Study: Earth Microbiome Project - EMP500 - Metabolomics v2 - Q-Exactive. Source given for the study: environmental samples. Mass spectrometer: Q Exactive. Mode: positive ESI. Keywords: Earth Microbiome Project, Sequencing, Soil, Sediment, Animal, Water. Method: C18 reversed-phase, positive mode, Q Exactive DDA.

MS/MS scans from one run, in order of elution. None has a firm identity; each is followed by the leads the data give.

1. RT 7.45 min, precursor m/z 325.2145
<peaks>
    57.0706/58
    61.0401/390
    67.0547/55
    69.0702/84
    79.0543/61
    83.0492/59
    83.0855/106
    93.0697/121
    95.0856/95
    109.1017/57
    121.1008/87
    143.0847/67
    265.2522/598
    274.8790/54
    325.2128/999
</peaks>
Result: Fragments with one fitting formula: 121.1008 C9H13+, 109.1017 C8H13+, 95.0856 C7H11+, 93.0697 C7H9+, 83.0855 C6H11+, 83.0492 C5H7O+, 79.0543 C6H7+, 69.0702 C5H9+, 67.0547 C5H7+.

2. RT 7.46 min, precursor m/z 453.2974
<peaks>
    77.9628/15
    122.8571/15
    150.0650/226
    184.0731/17
    320.9188/18
    325.2135/57 C15H34O5P+
    326.2213/504
    327.2287/316 C15H36O5P+
    344.2314/56
    345.2383/32
    394.0146/14
    453.2972/999 C22H46O7P+ (precursor)
</peaks>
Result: Best ion formula, uncertain: C22H46O7P+. This ion alone may not settle the call.

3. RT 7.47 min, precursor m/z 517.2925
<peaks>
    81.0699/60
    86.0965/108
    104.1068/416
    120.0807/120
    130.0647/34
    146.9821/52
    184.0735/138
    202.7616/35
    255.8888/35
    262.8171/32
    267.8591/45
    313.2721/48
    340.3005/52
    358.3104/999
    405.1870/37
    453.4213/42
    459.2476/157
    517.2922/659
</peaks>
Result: Fragments with one fitting formula: 120.0807 C8H10N+, 104.1068 C5H14NO+, 86.0965 C5H12N+, 81.0699 C6H9+. Commonly read as 104.1068 (choline), though other structures fit.

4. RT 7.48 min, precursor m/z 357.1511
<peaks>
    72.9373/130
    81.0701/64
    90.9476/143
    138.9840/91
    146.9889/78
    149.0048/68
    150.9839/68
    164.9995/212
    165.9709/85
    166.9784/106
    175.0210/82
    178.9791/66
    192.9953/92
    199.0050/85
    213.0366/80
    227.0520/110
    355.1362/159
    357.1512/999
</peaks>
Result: Probably not a sample metabolite as such: iron adduct ion, FeC17H32NOCl+.

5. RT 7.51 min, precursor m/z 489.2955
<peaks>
    57.0703/108 C4H9+
    92.0492/122 C6H6N+
    120.0442/612 C7H6NO+
    136.0756/85 C8H10NO+
    241.0960/143
    264.0492/82 C12H10NO6+
    264.1943/120
    276.1948/117 C17H26NO2+
    320.1147/94
    321.1159/107
    365.2229/119
    376.1903/115 C24H26NO3+
    377.1770/183
    393.2166/448 C24H29N2O3+ (loss of C3H12O3)
    411.2277/334 C24H31N2O4+ (loss of C3H10O2)
    412.2097/111
    439.2570/108
    457.2688/999 C26H37N2O5+ (loss of CH4O)
</peaks>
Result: Best ion formula, uncertain: C27H41N2O6+.

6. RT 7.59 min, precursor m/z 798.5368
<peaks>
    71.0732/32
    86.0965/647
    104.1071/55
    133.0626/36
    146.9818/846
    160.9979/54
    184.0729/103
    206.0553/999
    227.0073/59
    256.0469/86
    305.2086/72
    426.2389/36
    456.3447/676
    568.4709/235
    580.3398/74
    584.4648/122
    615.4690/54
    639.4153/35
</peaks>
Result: Fragments with one fitting formula: 104.1071 C5H14NO+, 86.0965 C5H12N+.

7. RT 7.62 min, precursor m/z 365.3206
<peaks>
    57.0704/65 C4H9+
    69.0702/41 C5H9+
    81.0700/55 C6H9+
    85.0648/39
    95.0856/174 C7H11+
    97.1012/26 C7H13+
    109.0647/24
    109.1012/57 C8H13+
    111.1167/21
    123.1168/46 C9H15+
    157.1012/520 C12H13+
    159.1169/408 C12H15+
    171.1167/42 C13H15+
    185.1319/22
    197.1325/34 C15H17+
    211.1476/30 C16H19+
    263.2006/569
    365.3200/999 C27H41+ (precursor)
</peaks>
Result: Best ion formula, uncertain: C27H41+.

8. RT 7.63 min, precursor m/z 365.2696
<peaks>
    57.0704/113 C4H9+
    69.0703/73 C5H9+
    81.0699/99 C6H9+
    83.0857/38
    85.0648/66 C5H9O+
    95.0855/324 C7H11+
    97.1012/67 C7H13+
    109.1012/114 C8H13+
    111.1168/38
    123.1168/68 C9H15+
    157.1012/940 C12H13+
    159.1169/673 C12H15+
    171.1166/40 C13H15+
    185.1324/41 C14H17+
    197.1329/50 C15H17+
    211.1482/42
    263.2006/999 C17H27O2+
    365.2697/114 C22H37O4+ (precursor)
</peaks>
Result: Likely formula C22H36O4 ([M+H]+, ion C22H37O4+).

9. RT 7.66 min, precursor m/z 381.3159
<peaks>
    81.0703/309 C6H9+
    83.0856/256 C6H11+
    95.0853/337 C7H11+
    109.1007/372 C8H13+
    135.1171/256 C10H15+
    157.1019/392 C12H13+
    175.1116/519 C12H15O+
    191.1792/255 C14H23+
    209.1325/330 C16H17+
    215.1422/389 C15H19O+
    223.1479/279 C17H19+
    224.1545/289
    227.1443/331
    241.1573/290
    251.1780/336
    269.1895/250 C19H25O+
    312.3133/254
    363.3054/999 C27H39+ (loss of H2O)
</peaks>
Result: The ion is C27H41O+. A better scan would help confirm this.
Ranked candidates for C27H44O3 [M+H-2H2O]+: Calcitriol, C=C1C(=CC=C2CCCC3(C)C2CCC3C(C)CCCC(C)(C)O)CC(O)CC1O, p=0.07; CC(CCCC(C)(C)O)C1CCC2C3=CC=C4CC(O)CC(O)C4(C)C3CCC21C, p=0.05; DHCEO, CC(C)CCCC(C)C1CCC2C3=CC(=O)C4(O)CC(O)CCC4(C)C3CCC21C, p=0.03; not listed, p=0.85

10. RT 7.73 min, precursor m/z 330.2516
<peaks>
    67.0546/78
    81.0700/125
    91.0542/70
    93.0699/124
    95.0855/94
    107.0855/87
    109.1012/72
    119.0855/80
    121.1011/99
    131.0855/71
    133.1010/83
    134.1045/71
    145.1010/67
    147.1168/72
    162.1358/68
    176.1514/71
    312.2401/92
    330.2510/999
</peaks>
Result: The ion is C22H33O2+. What was isolated is the M+1 isotope of that ion.

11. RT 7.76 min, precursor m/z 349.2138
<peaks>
    62.0631/35
    69.0699/37 C5H9+
    70.0163/43
    123.0806/142 C8H11O+
    135.1174/42 C10H15+
    179.1431/434 C12H19O+
    293.2121/90
    349.2135/999 C22H30NaO2+ (precursor)
</peaks>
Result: Best ion formula, uncertain: C22H30NaO2+. This ion alone may not settle the call.

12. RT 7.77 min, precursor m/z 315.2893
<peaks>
    55.0548/90 C4H7+
    57.0340/732 C3H5O+
    57.0704/132 C4H9+
    61.0288/16
    69.0702/275 C5H9+
    71.0858/100 C5H11+
    75.0443/999 C3H7O2+
    83.0856/228 C6H11+
    83.9809/12
    85.1014/67 C6H13+
    91.0392/18
    97.1012/235 C7H13+
    111.1169/89 C8H15+
    125.1325/29
    166.9741/13
    227.8293/14
    279.0359/14
</peaks>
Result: Probably MG O-16:1, C19H38O3, as [M+H]+.

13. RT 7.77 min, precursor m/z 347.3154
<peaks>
    55.0547/168 C4H7+
    57.0340/357 C3H5O+
    57.0703/127 C4H9+
    69.0702/289 C5H9+
    71.0859/219 C5H11+
    75.0443/664 C3H7O2+
    81.0700/128 C6H9+
    83.0857/298 C6H11+
    97.1012/323 C7H13+
    109.1013/86 C8H13+
    111.1170/121 C8H15+
    121.1005/102 C9H13+
    123.0802/177 C8H11O+
    165.1281/87 C11H17O+
    177.1272/178
    179.1429/999 C12H19O+
    205.1584/118
    329.2458/119
</peaks>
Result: Best ion formula, uncertain: C20H43O4+.

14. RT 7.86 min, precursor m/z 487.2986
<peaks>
    57.0704/333 C4H9+
    263.0462/306 C13H12O4P+
    319.1098/473 C17H20O4P+
    361.2337/97
    375.1719/999 C21H28O4P+
    431.2352/142 C25H36O4P+ (loss of C4H8)
    487.3018/280 C29H44O4P+ (precursor)
</peaks>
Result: Tentatively CC(C)(C)c1cc2c(c(C(C)(C)C)c1)OP(=O)(O)Oc1c(cc(C(C)(C)C)cc1C(C)(C)C)C2 (C29H43O4P, [M+H]+).
Ranked candidates for C29H43O4P [M+H]+: CC(C)(C)c1cc2c(c(C(C)(C)C)c1)OP(=O)(O)Oc1c(cc(C(C)(C)C)cc1C(C)(C)C)C2, p=0.53; CC(C)(C)c1ccc2c(C(C)(C)C)c1Cc1c(C(C)(C)C)ccc(c1C(C)(C)C)OP(=O)(O)O2, p=0.04; COP1(=O)Oc2c(cc(C(C)(C)C)cc2C(C)(C)C)-c2cc(C(C)(C)C)cc(C(C)(C)C)c2O1, p=0.04; CC(C)(C)c1cc2c(c(C(C)(C)C)c1)Cc1c(cc(C(C)(C)C)cc1C(C)(C)C)OP(=O)(O)O2, p=0.04; not listed, p=0.35

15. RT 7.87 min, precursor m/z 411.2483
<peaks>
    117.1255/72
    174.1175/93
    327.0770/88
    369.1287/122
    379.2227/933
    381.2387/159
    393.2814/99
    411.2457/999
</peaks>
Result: Mass differences fit CH2O to 381.2387, CH4O to 379.2227.

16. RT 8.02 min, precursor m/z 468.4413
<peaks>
    57.0704/57 C4H9+
    62.0605/245 C2H8NO+
    67.0546/17
    81.0700/50 C6H9+
    83.0858/29
    84.0809/54 C5H10N+
    85.0649/106 C5H9O+
    95.0856/18
    102.0914/285 C5H12NO+
    104.1070/27
    123.1168/56 C9H15+
    128.1067/19
    184.0739/25
    184.1698/24
    311.2944/620 C20H39O2+
    328.3209/111 C20H42NO2+
    368.3524/827 C23H46NO2+
    468.4411/999 C29H58NO3+ (precursor)
</peaks>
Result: Likely CCCCCCCCCCCCCCCCCC(=O)OCCN1C(C)(C)CC(O)CC1(C)C or a close isomer (C29H57NO3, [M+H]+). Class: Fatty Acyls.
Ranked candidates for C29H57NO3 [M+H]+: CCCCCCCCCCCCCCCCCC(=O)OCCN1C(C)(C)CC(O)CC1(C)C, p=0.72; not listed, p=0.28

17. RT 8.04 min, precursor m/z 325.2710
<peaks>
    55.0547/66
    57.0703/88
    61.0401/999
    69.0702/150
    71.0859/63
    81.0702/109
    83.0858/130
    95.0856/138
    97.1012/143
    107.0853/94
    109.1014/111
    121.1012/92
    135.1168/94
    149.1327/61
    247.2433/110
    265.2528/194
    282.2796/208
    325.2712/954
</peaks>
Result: Fragments with one fitting formula: 121.1012 C9H13+, 109.1014 C8H13+, 107.0853 C8H11+, 97.1012 C7H13+, 95.0856 C7H11+, 83.0858 C6H11+, 81.0702 C6H9+, 71.0859 C5H11+, 69.0702 C5H9+, 57.0703 C4H9+, 55.0547 C4H7+.

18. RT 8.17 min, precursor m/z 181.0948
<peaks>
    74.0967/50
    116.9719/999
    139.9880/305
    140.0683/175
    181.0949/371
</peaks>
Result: Best ion formula, uncertain: C7H14N2NaO2+. Some main peaks are unassigned, so the spectrum may be mixed.

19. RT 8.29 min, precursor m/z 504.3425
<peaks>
    86.0965/222 C5H12N+
    104.1069/999 C5H14NO+
    130.1126/25
    146.9820/128 C2H5NaO4P+
    297.9122/27
    301.2115/33
    326.1052/33
    344.9391/29
    352.3678/28
    401.2456/36
    445.2693/624 C21H43NaO6P+ (loss of C3H9N)
    504.3445/162 C24H52NNaO6P+ (precursor)
</peaks>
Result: A weak lead: LPC O-16:0, C24H52NO6P, [M+Na]+.

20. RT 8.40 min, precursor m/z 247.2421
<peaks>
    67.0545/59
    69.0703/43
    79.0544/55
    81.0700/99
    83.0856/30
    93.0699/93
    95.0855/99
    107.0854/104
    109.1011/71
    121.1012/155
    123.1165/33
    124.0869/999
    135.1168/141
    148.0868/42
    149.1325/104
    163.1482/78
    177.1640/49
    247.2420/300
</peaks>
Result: The ion is C18H31+. Some main peaks are unassigned, so the spectrum may be mixed.

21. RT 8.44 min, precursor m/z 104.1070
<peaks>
    58.0656/45 C3H8N+ (loss of C2H6O)
    60.0812/169 C3H10N+ (loss of C2H4O)
    62.9294/146
    104.1069/999 C5H14NO+ (precursor)
</peaks>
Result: Tentatively Choline, C[N+](C)(C)CCO (C5H14NO, [M]+). Class: Organonitrogen compounds.
Ranked candidates for C5H14NO [M]+: Choline, C[N+](C)(C)CCO, p=0.62; not listed, p=0.38

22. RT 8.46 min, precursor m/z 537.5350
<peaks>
    117.1556/27
    201.1176/31
    281.2957/279 C18H37N2+
    282.2789/999 C18H36NO+
    299.3050/140 C18H39N2O+
</peaks>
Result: Likely N-[2-(hexadecanoylamino)ethyl]hexadecanamide, CCCCCCCCCCCCCCCC(=O)NCCNC(=O)CCCCCCCCCCCCCCC or a close isomer (C34H68N2O2, [M+H]+).
Ranked candidates for C34H68N2O2 [M+H]+: N-[2-(hexadecanoylamino)ethyl]hexadecanamide, CCCCCCCCCCCCCCCC(=O)NCCNC(=O)CCCCCCCCCCCCCCC, p=0.73; 2-hexyl-N-[2-(2-hexyldecanoylamino)ethyl]decanamide, CCCCCCCCC(CCCCCC)C(=O)NCCNC(=O)C(CCCCCC)CCCCCCCC, p=0.04; not listed, p=0.23

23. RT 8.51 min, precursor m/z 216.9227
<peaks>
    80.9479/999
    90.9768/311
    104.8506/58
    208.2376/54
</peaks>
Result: Likely inorganic or metal-containing ion.

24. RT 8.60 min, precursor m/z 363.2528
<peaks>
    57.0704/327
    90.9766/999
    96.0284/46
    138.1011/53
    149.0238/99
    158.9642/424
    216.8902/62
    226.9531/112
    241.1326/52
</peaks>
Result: The ion is C22H35O4+. A better scan would help confirm this. Some main peaks are unassigned, so the spectrum may be mixed.

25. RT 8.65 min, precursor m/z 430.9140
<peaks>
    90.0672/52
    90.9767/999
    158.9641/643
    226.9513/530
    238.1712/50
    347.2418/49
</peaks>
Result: Probably not a sample metabolite as such: salt cluster ion, C6H6O12Na7+.
